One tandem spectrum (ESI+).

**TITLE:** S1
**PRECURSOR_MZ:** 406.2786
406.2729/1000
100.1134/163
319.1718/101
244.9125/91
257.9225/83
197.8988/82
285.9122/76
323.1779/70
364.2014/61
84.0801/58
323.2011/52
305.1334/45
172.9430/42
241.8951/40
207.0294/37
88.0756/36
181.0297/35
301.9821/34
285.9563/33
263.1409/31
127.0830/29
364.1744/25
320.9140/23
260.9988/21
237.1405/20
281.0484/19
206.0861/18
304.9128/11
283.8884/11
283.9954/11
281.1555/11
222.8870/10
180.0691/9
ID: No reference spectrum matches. No confident formula. Small ions: 88.0756 C4H10NO+, 84.0801 C5H10N+. Often a marker: 84.0801 (lysine or pipecolate immonium); isomers are possible. RT 9 s.

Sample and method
Organism: Homo sapiens
Sample metadata: material: plasma; treatment: peak exercise; method: reversed-phase LC-MS, positive mode, QTOF; clinical group: scleroderma, low risk of PAH
Data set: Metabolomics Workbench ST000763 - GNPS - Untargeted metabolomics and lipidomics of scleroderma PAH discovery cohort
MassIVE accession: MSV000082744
